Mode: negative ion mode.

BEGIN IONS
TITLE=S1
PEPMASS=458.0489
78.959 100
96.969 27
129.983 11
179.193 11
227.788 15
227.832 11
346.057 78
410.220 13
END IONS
Reads as inorganic or metal-containing ion. Retention 530 s. Energy setting: 40.

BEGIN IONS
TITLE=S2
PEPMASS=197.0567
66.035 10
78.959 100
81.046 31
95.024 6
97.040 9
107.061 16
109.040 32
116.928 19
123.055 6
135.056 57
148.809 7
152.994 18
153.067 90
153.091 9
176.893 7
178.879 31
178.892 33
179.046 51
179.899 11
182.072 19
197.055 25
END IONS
Mass differences fit H2O to 179.046, CO2 to 153.067. Fragments: 179.046 C8H7N2O3-, 153.067 C7H9N2O2-, 135.056 C7H7N2O-, 109.040 C5H5N2O-, 107.061 C6H7N2-, 81.046 C4H5N2-. The ion is C8H9N2O4-. Retention 538 s. Energy setting: 40.

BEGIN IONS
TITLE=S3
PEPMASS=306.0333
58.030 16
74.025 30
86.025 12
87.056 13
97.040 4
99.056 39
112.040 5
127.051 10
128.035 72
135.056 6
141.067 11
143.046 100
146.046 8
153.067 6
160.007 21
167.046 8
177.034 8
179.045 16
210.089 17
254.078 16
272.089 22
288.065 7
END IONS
Low-mass fragments fit 143.046 C5H7N2O3-, 128.035 C5H6NO3-, 99.056 C4H7N2O-. Ranked ion formulas (unconfirmed): C8H12N5O4S2- (77% of fragment height). The spectrum may be mixed. Retention 541 s. Energy setting: 40.

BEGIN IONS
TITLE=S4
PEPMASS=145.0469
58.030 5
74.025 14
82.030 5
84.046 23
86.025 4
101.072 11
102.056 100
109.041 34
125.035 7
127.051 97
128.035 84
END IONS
No annotation. The spectrum may be mixed. Retention 544 s. Energy setting: 40.

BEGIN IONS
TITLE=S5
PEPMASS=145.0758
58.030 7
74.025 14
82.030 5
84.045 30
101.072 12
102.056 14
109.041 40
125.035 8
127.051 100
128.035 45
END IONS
Low-mass fragments fit 102.056 C4H8NO2-, 84.045 C4H6NO-, 74.025 C2H4NO2-. The spectrum may be mixed. Retention 539 s. Energy setting: 40.

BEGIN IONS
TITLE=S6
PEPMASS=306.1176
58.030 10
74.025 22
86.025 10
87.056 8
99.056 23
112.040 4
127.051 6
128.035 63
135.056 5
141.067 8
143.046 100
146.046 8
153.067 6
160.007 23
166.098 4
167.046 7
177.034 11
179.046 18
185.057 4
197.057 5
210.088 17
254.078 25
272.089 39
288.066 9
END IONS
Low-mass fragments fit 143.046 C5H7N2O3-, 128.035 C5H6NO3-, 99.056 C4H7N2O-. The spectrum may be mixed. Retention 541 s. Energy setting: 40.

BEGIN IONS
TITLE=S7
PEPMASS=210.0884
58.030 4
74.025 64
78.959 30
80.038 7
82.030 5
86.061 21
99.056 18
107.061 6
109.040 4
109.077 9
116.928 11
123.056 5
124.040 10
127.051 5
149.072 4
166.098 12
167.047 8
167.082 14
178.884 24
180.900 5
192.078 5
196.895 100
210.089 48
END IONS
Mass differences fit HNCO to 167.082, CO2 to 166.098. Fragments: 167.082 C8H11N2O2-, 99.056 C4H7N2O-, 86.061 C4H8NO-, 74.025 C2H4NO2-. C9H12N3O3-; most likely C9H13N3O3 as [M-H]-. No structure assigned. Retention 534 s. Energy setting: 40.

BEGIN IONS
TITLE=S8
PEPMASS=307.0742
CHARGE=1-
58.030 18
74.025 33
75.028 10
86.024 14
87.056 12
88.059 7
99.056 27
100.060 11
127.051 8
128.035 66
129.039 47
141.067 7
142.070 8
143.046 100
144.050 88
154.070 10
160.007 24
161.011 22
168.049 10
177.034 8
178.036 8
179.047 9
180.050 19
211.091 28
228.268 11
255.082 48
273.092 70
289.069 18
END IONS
Low-mass fragments fit 143.046 C5H7N2O3-, 128.035 C5H6NO3-, 74.025 C2H4NO2-. The spectrum may be mixed. Retention 543 s. Energy setting: 40.

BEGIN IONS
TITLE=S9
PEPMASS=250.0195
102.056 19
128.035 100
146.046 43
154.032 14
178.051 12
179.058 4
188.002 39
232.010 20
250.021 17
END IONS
Low-mass fragments fit 146.046 C5H8NO4-. The spectrum may be mixed. Retention 547 s. Energy setting: 40.

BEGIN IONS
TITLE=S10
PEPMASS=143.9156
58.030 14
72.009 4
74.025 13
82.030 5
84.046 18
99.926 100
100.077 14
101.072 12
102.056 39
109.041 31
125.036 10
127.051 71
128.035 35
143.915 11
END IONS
Mass differences fit CO2 to 99.926. Retention 541 s. Energy setting: 40.

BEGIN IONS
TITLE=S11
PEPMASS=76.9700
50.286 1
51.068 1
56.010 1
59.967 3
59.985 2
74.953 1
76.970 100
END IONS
Reads as inorganic or metal-containing ion. The spectrum may be mixed. Retention 538 s. Energy setting: 40.

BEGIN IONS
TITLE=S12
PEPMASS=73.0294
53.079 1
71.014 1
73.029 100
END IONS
The ion is C3H5O2-. May be an in-source fragment. Retention 535 s. Energy setting: 40.

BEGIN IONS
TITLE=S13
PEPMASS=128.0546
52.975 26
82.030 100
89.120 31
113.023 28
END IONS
C5H7N2O2-; most likely C5H8N2O2 as [M-H]-. No structure assigned. What was isolated is the M+1 isotope of that ion. The spectrum may be mixed. Retention 538 s. Energy setting: 40.

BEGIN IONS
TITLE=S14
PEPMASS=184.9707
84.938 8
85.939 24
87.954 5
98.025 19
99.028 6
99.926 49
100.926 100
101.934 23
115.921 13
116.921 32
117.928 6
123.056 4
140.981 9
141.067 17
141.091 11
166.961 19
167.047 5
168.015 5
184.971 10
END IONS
Reads as inorganic or metal-containing ion. The spectrum may be mixed. Retention 542 s. Energy setting: 40.

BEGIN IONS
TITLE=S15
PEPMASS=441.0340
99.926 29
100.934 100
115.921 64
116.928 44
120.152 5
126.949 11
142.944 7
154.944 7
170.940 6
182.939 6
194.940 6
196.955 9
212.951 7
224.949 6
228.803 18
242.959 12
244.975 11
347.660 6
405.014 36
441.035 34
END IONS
Reads as inorganic or metal-containing ion. Retention 546 s. Energy setting: 40.

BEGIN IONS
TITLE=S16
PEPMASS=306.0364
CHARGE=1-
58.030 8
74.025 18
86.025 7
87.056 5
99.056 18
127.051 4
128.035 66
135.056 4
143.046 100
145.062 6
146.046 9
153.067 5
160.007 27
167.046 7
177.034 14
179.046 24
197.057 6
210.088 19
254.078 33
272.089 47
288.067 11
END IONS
Low-mass fragments fit 99.056 C4H7N2O-, 74.025 C2H4NO2-, 58.030 C2H4NO-. The spectrum may be mixed. Retention 537 s. Energy setting: 40.

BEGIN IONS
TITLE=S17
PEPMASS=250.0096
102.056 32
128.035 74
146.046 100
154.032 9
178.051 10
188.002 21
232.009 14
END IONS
Not annotated. The spectrum may be mixed. Retention 549 s. Energy setting: 40.

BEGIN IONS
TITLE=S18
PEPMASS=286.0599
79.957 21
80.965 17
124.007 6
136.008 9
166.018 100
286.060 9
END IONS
Fragment formulas: 166.018 C4H8NO4S-, 136.008 C3H6NO3S-, 124.007 C2H6NO3S-, 80.965 HO3S-. C8H16NO8S-; most likely C8H17NO8S as [M-H]-. No structure assigned. Retention 536 s. Energy setting: 40.
Structure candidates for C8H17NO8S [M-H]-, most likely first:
O=S(=O)(O)CCNC1OC(CO)C(O)C(O)C1O: 11%
O=CC(NCCS(=O)(=O)O)C(O)C(O)C(O)CO (in silico): 6%
O=C(CNCCS(=O)(=O)O)C(O)C(O)C(O)CO: 4%
not listed: 79%

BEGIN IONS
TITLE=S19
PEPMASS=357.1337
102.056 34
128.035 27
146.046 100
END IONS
Low-mass fragments fit 146.046 C5H8NO4-, 128.035 C5H6NO3-, 102.056 C4H8NO2-. Ranked ion formulas (unconfirmed): C12H25N2O8S- (65% of fragment height). Retention 546 s. Energy setting: 40.

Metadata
MS platform: Thermo Q Exactive HF-X Orbitrap
Study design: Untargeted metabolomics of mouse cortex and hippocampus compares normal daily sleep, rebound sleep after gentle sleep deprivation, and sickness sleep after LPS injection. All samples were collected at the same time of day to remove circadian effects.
Method: data-dependent MS/MS, negative mode
Run type: pooled QC
This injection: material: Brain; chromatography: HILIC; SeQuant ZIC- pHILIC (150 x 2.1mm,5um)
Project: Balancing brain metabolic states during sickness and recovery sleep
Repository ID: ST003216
